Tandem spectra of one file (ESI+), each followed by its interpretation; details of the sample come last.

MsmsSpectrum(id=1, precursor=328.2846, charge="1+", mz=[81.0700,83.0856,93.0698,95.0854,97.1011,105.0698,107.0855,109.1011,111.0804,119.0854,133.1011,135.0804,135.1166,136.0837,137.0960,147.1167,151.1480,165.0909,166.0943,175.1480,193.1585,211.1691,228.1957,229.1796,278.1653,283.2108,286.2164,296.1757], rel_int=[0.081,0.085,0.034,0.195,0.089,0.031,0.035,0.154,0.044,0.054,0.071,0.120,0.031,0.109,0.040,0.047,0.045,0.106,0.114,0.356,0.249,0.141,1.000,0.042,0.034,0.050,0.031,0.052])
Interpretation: Composition C19H38NO3+; not identified further. This scan alone may not settle the call. tR 10.3 min.
Fragment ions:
  81.0700 C6H9+
  83.0856 C6H11+
  95.0854 C7H11+
  97.1011 C7H13+
  109.1011 C8H13+
  111.0804 C7H11O+
  119.0854 C9H11+
  133.1011 C10H13+
  135.0804 C9H11O+
  147.1167 C11H15+
  151.1480 C11H19+
  165.0909 C10H13O2+
  175.1480 C13H19+
  211.1691 C13H23O2+
  228.1957 C13H26NO2+
  229.1796 C13H25O3+ (loss of C6H13N)

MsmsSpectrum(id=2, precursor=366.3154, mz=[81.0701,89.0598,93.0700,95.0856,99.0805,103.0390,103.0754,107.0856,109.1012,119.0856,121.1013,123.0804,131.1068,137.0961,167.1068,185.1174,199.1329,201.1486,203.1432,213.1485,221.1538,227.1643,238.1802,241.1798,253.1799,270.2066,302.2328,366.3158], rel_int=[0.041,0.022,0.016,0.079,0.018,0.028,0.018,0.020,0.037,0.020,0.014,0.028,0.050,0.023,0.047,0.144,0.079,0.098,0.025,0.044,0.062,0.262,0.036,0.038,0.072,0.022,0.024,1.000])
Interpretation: Best ion formula, uncertain: C26H40N+. This scan alone may not settle the call. tR 10.3 min.

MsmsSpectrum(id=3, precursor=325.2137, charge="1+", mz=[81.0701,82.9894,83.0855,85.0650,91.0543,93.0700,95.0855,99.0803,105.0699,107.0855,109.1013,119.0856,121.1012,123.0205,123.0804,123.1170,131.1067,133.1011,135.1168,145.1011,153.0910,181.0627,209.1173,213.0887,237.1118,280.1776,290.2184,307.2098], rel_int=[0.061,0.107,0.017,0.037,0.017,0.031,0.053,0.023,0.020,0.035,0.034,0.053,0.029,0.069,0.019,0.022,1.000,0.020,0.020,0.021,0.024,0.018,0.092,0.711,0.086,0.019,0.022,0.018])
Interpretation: Best ion formula, uncertain: C15H34O5P+. tR 10.2 min.
Fragment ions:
  81.0701 C6H9+
  82.9894 H4O3P+
  95.0855 C7H11+
  119.0856 C9H11+
  123.0205 C3H8O3P+
  131.1067 C7H15O2+
  213.0887 C7H18O5P+

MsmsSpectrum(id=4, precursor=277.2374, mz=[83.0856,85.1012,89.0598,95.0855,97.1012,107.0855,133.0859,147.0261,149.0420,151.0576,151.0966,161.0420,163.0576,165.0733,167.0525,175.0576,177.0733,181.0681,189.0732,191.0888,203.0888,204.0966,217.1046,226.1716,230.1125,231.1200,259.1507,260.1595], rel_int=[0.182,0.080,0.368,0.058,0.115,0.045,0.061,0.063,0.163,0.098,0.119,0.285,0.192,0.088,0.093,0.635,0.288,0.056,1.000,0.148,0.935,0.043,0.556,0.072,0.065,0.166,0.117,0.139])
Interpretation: Ion C15H33O4+, likely [M+H]+ of C15H32O4; structure open. tR 10.1 min.

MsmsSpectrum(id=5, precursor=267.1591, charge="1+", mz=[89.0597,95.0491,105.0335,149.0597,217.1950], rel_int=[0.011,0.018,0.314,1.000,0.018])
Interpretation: [M+H]+ of C15H22O4; best candidate, uncertain: 2-(2-butoxyethoxy)ethyl benzoate, CCCCOCCOCCOC(=O)c1ccccc1. Likely class: Benzene and substituted derivatives. tR 10.1 min.
Candidates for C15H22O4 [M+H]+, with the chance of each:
  0.70 2-(2-butoxyethoxy)ethyl benzoate, CCCCOCCOCCOC(=O)c1ccccc1
  0.30 something else
Fragment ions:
  105.0335 C7H5O+
  149.0597 C9H9O2+

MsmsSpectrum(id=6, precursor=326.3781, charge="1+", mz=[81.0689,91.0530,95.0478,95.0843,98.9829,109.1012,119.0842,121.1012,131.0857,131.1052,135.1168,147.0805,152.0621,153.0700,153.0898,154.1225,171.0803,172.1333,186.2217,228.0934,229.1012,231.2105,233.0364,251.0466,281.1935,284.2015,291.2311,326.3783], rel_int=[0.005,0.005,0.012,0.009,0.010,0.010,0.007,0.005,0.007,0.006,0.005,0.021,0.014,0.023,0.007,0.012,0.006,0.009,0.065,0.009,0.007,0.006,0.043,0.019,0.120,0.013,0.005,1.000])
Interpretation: Best ion formula, uncertain: C22H48N+. tR 10.3 min.

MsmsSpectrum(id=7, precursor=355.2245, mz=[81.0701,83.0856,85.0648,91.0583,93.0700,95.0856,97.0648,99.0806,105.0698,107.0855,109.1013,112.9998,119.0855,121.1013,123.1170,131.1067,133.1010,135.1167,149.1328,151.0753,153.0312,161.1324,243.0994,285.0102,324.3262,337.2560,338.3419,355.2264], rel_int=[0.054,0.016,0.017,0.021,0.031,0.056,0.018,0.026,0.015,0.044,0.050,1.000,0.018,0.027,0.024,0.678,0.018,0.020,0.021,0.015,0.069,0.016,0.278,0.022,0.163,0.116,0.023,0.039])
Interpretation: Best ion formula, uncertain: C23H31O3+. tR 10.3 min.

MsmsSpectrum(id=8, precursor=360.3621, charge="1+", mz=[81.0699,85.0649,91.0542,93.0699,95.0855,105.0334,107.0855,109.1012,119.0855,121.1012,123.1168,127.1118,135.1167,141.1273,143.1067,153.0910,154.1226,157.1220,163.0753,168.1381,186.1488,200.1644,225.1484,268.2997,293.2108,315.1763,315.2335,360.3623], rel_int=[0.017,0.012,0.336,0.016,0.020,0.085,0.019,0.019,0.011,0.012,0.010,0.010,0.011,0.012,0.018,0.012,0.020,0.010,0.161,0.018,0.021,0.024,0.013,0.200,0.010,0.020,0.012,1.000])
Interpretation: [M]+ of C25H46N; probably Cetalkonium, CCCCCCCCCCCCCCCC[N+](C)(C)Cc1ccccc1 or a near isomer. Likely class: Benzene and substituted derivatives. tR 10.4 min.
Candidates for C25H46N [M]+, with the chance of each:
  0.83 Cetalkonium, CCCCCCCCCCCCCCCC[N+](C)(C)Cc1ccccc1
  0.17 something else
Fragment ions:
  81.0699 C6H9+
  91.0542 C7H7+
  93.0699 C7H9+
  95.0855 C7H11+
  107.0855 C8H11+
  109.1012 C8H13+
  268.2997 C18H38N+ (loss of C7H8)
  360.3623 C25H46N+ precursor

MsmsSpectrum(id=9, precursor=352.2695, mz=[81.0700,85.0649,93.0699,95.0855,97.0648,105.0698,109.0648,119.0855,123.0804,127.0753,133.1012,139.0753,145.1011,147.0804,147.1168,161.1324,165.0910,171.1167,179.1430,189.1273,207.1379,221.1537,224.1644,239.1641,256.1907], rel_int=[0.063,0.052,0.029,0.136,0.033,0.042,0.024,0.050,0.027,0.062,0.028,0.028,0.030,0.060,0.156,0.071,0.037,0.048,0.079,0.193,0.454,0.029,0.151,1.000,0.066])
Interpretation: Best ion formula, uncertain: C17H38NO6+. This ion alone may not settle the call. tR 10.0 min.
Fragment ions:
  81.0700 C6H9+
  85.0649 C5H9O+
  95.0855 C7H11+
  105.0698 C8H9+
  119.0855 C9H11+
  127.0753 C7H11O2+
  147.0804 C10H11O+
  147.1168 C11H15+
  161.1324 C12H17+
  171.1167 C13H15+
  179.1430 C12H19O+
  189.1273 C13H17O+
  239.1641 C14H23O3+
  256.1907 C14H26NO3+ (loss of C3H12O3)

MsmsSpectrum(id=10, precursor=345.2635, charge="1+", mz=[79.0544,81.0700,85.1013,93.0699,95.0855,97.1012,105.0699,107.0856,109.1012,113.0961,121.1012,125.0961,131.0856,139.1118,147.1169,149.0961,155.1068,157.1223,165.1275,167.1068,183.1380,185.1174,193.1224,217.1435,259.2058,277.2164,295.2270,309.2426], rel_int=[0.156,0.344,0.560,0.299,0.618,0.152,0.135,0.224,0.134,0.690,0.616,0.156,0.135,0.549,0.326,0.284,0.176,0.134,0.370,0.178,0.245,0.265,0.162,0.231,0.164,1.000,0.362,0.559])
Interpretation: Tentatively the lipid FA 18:1;O3 methyl ester (C19H36O5, [M+H]+). tR 10.2 min.
Fragment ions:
  79.0544 C6H7+
  81.0700 C6H9+
  85.1013 C6H13+
  93.0699 C7H9+
  95.0855 C7H11+
  97.1012 C7H13+
  105.0699 C8H9+
  107.0856 C8H11+
  109.1012 C8H13+
  113.0961 C7H13O+
  121.1012 C9H13+
  125.0961 C8H13O+
  131.0856 C10H11+
  139.1118 C9H15O+
  147.1169 C11H15+
  149.0961 C10H13O+
  155.1068 C9H15O2+
  157.1223 C9H17O2+
  165.1275 C11H17O+
  167.1068 C10H15O2+
  183.1380 C11H19O2+
  185.1174 C10H17O3+
  217.1435 C11H21O4+
  259.2058 C18H27O+ (loss of CH10O4)
  277.2164 C18H29O2+ (loss of CH8O3)
  295.2270 C18H31O3+ (loss of CH6O2)
  309.2426 C19H33O3+ (loss of 2 H2O)

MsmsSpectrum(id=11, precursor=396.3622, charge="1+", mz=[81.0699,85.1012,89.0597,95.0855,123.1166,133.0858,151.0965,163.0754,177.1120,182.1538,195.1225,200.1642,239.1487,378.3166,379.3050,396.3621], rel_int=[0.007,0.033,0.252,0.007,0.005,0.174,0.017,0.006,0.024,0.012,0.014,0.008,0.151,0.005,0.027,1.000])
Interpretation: By mass alone: 151.0965 C6H15O4+, 133.0858 C6H13O3+, 89.0597 C4H9O2+, 85.1012 C6H13+. Commonly read as 133.0858 (polyethylene glycol unit), 89.0597 (polyethylene glycol unit), though other structures fit. tR 10.4 min.

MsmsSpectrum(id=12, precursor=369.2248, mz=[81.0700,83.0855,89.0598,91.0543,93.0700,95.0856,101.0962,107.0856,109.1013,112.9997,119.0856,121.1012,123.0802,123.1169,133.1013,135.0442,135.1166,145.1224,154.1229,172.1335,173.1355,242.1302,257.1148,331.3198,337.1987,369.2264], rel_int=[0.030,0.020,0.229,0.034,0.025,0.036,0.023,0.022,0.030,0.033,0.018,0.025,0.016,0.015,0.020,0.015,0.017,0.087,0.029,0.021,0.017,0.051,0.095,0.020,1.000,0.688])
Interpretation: Ion C18H34NaO6+, likely [M+Na]+ of C18H34O6; structure open. tR 10.0 min.
Fragment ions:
  89.0598 C4H9O2+
  145.1224 C8H17O2+
  337.1987 C17H30NaO5+ (loss of CH4O)
  369.2264 C18H34NaO6+ precursor

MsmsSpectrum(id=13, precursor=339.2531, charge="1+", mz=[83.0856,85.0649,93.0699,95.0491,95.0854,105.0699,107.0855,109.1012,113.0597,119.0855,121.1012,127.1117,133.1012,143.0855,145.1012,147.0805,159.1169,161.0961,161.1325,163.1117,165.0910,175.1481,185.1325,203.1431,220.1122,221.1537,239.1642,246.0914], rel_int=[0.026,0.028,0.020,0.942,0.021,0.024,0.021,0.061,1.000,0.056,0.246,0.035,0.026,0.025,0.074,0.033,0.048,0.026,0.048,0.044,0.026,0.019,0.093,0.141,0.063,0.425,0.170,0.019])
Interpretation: Ion C20H35O4+, likely [M+H]+ of C20H34O4; structure open. tR 10.2 min.
Fragment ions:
  95.0491 C6H7O+
  109.1012 C8H13+
  113.0597 C6H9O2+
  119.0855 C9H11+
  121.1012 C9H13+
  145.1012 C11H13+
  159.1169 C12H15+
  161.1325 C12H17+
  163.1117 C11H15O+
  185.1325 C14H17+
  221.1537 C14H21O2+
  239.1642 C14H23O3+

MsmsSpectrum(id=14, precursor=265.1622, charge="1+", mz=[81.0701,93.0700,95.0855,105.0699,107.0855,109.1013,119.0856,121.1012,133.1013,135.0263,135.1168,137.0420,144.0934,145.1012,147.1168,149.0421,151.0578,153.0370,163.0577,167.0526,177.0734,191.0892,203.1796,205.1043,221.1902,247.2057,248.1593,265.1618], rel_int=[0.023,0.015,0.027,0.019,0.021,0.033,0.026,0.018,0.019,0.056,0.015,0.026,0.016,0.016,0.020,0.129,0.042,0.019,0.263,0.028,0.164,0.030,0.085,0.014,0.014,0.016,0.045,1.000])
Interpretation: Best ion formula, uncertain: C16H25OS+. tR 10.3 min.
Fragment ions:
  81.0701 C6H9+
  93.0700 C7H9+
  95.0855 C7H11+
  105.0699 C8H9+
  107.0855 C8H11+
  109.1013 C8H13+
  119.0856 C9H11+
  121.1012 C9H13+
  133.1013 C10H13+
  135.0263 C8H7S+
  135.1168 C10H15+
  137.0420 C8H9S+
  145.1012 C11H13+
  147.1168 C11H15+
  149.0421 C9H9S+
  151.0578 C9H11S+
  153.0370 C8H9OS+
  163.0577 C10H11S+
  167.0526 C9H11OS+ (loss of C7H14)
  177.0734 C11H13S+ (loss of C5H12O)
  191.0892 C12H15S+ (loss of C4H10O)
  203.1796 C15H23+ (loss of CH2OS)
  205.1043 C13H17S+ (loss of C3H8O)
  221.1902 C15H25O+ (loss of CS)
  248.1593 C16H24S+•
  265.1618 C16H25OS+ precursor

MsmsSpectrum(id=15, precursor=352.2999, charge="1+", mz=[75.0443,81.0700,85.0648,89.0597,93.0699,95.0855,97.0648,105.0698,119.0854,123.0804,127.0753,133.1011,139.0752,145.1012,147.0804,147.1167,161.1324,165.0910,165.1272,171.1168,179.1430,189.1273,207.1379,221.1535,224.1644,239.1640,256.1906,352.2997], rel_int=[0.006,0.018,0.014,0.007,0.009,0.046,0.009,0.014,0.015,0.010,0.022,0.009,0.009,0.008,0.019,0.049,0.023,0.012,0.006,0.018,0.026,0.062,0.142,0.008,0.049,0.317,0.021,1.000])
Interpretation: By mass alone: 171.1168 C13H15+, 161.1324 C12H17+, 147.1167 C11H15+, 127.0753 C7H11O2+, 95.0855 C7H11+, 81.0700 C6H9+. tR 10.0 min.

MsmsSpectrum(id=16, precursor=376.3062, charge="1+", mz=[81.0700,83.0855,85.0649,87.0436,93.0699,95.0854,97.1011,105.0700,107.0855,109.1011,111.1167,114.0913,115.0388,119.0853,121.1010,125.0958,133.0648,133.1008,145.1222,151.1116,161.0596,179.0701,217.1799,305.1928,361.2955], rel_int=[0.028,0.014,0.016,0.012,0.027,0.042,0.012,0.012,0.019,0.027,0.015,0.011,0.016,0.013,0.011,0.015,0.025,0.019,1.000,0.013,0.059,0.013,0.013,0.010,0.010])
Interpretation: Best ion formula, uncertain: C20H42NO5+. tR 10.4 min.
Fragment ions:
  95.0854 C7H11+
  145.1222 C8H17O2+

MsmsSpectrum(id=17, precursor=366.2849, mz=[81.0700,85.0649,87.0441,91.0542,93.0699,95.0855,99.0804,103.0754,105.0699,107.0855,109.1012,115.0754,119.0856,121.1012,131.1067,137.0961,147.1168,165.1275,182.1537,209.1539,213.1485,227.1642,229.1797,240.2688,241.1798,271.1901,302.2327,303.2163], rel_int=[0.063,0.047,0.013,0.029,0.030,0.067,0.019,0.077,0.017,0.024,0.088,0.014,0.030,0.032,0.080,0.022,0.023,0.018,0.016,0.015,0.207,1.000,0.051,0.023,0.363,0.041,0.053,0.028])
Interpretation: Best ion formula, uncertain: C18H40NO6+. This ion alone may not settle the call. tR 10.2 min.

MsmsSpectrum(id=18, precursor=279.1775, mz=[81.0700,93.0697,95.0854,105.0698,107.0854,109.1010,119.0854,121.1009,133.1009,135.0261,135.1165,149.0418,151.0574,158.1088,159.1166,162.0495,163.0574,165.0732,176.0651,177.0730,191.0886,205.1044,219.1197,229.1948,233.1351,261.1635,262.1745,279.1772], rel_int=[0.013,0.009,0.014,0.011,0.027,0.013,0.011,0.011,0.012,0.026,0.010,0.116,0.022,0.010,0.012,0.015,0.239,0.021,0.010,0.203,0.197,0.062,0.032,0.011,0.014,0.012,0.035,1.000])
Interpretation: Best ion formula, uncertain: C17H27OS+. tR 10.4 min.
Fragment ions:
  81.0700 C6H9+
  95.0854 C7H11+
  105.0698 C8H9+
  107.0854 C8H11+
  109.1010 C8H13+
  119.0854 C9H11+
  121.1009 C9H13+
  133.1009 C10H13+
  135.0261 C8H7S+
  135.1165 C10H15+
  149.0418 C9H9S+
  151.0574 C9H11S+
  159.1166 C12H15+
  163.0574 C10H11S+
  165.0732 C10H13S+
  177.0730 C11H13S+
  191.0886 C12H15S+ (loss of C5H12O)
  205.1044 C13H17S+ (loss of C4H10O)
  219.1197 C14H19S+ (loss of C3H8O)
  229.1948 C17H25+ (loss of H2OS)
  233.1351 C15H21S+ (loss of C2H6O)
  262.1745 C17H26S+•
  279.1772 C17H27OS+ precursor

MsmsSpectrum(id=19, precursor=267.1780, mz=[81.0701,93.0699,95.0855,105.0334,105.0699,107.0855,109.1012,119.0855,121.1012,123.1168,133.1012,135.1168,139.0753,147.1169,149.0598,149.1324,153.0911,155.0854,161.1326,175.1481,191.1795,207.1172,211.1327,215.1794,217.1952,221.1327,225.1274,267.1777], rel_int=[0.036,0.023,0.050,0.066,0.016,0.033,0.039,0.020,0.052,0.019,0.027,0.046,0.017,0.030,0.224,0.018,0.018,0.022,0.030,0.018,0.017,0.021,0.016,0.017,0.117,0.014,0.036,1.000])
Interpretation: Best ion formula, uncertain: C16H27OS+. This scan alone may not settle the call. tR 10.1 min.
Fragment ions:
  81.0701 C6H9+
  93.0699 C7H9+
  95.0855 C7H11+
  105.0334 C7H5O+
  105.0699 C8H9+
  107.0855 C8H11+
  109.1012 C8H13+
  119.0855 C9H11+
  121.1012 C9H13+
  123.1168 C9H15+
  133.1012 C10H13+
  135.1168 C10H15+
  147.1169 C11H15+
  149.1324 C11H17+
  161.1326 C12H17+
  175.1481 C13H19+ (loss of C3H8OS)
  191.1795 C14H23+ (loss of C2H4OS)
  215.1794 C16H23+ (loss of H4OS)
  217.1952 C16H25+ (loss of H2OS)
  267.1777 C16H27OS+ precursor

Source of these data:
Source given for the study: environmental samples
Acquired on: Q Exactive
Preparation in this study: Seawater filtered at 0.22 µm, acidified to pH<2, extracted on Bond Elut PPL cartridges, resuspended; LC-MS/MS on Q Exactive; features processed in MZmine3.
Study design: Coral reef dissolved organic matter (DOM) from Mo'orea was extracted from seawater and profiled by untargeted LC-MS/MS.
Method: Q Exactive LC-MS/MS, PPL extract
Setting: coral reef, Mo'orea
Material: seawater DOM (PPL extract)
Dataset: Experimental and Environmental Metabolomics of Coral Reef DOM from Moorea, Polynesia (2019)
